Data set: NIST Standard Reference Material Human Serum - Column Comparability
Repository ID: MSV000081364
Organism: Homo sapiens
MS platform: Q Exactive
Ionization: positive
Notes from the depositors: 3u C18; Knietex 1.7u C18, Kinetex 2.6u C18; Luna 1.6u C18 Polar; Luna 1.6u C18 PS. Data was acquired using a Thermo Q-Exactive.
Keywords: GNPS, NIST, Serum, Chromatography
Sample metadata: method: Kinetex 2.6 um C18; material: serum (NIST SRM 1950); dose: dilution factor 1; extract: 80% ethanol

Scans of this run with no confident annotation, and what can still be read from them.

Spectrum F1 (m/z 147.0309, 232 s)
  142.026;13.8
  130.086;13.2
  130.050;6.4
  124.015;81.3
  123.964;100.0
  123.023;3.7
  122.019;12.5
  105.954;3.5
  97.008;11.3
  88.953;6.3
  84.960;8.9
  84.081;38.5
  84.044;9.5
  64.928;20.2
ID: Fragments with one fitting formula: 84.044 C4H6NO+. No confident formula. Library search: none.

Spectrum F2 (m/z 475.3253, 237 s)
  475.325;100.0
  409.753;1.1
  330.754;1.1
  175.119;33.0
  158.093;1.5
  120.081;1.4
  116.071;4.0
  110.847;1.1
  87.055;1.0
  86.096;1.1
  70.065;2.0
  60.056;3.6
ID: [M+Na]+ of C24H44N4O4, probably O=C1CCCCCNC(=O)CCCCCNC(=O)CCCCCNC(=O)CCCCCN1. Class: Lactams. Another ion of the same compound would help confirm this. Confidence 0.73.
Peak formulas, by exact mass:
70.065 C4H8N+
116.071 C5H10NO2+
120.081 C8H10N+
158.093 C6H12N3O2+
175.119 C6H15N4O2+
475.325 precursor

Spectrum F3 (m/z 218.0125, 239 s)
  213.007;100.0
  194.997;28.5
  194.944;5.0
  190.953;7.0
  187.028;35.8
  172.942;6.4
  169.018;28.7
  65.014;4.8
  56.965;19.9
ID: Likely metal adduct ion. Confidence 0.81.

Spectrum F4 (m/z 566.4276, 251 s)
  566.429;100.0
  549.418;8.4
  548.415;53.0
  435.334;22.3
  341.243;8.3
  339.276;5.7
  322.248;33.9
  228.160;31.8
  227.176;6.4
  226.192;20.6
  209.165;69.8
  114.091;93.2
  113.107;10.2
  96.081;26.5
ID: [M+H]+ of C30H55N5O5; best candidate, uncertain: O=C1CCCCCNC(=O)CCCCCNC(=O)CCCCCNC(=O)CCCCCNC(=O)CCCCCN1. Confidence 0.58.
Peak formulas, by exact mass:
96.081 C6H10N+
113.107 C6H13N2+
114.091 C6H12NO+
209.165 C12H21N2O+
227.176 C12H23N2O2+
228.160 C12H22NO3+
322.248 C18H32N3O2+
339.276 C18H35N4O2+
341.243 C18H33N2O4+
435.334 C24H43N4O3+
548.415 C30H54N5O4+ (loss of H2O)
566.429 precursor
Chance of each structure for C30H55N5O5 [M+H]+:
O=C1CCCCCNC(=O)CCCCCNC(=O)CCCCCNC(=O)CCCCCNC(=O)CCCCCN1: 0.58
not listed: 0.42

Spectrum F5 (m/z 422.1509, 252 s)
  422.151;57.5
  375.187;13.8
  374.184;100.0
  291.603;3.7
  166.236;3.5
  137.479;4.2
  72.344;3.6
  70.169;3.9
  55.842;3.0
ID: [M+Na]+ of C21H25N3O3S: Quetiapine Sulfoxide, [O-][S+]1c2ccccc2N=C(N2CCN(CCOCCO)CC2)c2ccccc21. Class: Benzothiazepines. Another ion of the same compound would help confirm this. Confidence 0.92.
Peak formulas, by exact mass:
374.184 C21H25N3NaO2+ (loss of OS)
422.151 precursor

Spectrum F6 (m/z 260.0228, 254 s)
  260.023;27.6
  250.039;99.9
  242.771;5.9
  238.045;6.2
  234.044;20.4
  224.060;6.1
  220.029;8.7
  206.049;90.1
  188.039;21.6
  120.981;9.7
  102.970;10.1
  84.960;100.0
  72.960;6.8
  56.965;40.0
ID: Reads as calcium adduct ion (CaC11H10NO4+). Confidence 0.88.

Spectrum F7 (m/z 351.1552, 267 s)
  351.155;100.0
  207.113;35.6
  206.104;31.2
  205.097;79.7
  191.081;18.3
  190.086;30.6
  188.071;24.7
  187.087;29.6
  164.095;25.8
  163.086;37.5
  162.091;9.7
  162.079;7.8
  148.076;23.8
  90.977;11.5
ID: Best ion formula, uncertain: C17H23N2O6+. Another ion of the same compound would help confirm this. Confidence 0.66.
Peak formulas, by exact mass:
148.076 C9H10NO+
162.091 C10H12NO+
163.086 C9H11N2O+
164.095 C9H12N2O+•
187.087 C11H11N2O+
188.071 C11H10NO2+
190.086 C11H12NO2+
191.081 C10H11N2O2+
205.097 C11H13N2O2+
206.104 C11H14N2O2+•
207.113 C11H15N2O2+
351.155 precursor

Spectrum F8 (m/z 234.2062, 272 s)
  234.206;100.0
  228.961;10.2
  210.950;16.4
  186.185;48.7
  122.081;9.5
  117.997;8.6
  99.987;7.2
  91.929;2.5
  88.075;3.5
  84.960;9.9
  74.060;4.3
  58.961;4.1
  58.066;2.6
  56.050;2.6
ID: Best ion formula, uncertain: C12H28NO3+. This spectrum alone may not be enough to confirm it. Confidence 0.84.
Peak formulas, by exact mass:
56.050 C3H6N+
58.066 C3H8N+
74.060 C3H8NO+
88.075 C4H10NO+
122.081 C4H12NO3+
186.185 C11H24NO+ (loss of CH4O2)
234.206 precursor
Chance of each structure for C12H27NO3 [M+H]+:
N,N-bis(2-hydroxyethyl)octan-1-amine oxide, CCCCCCCC[N+]([O-])(CCO)CCO: 0.38
not listed: 0.62
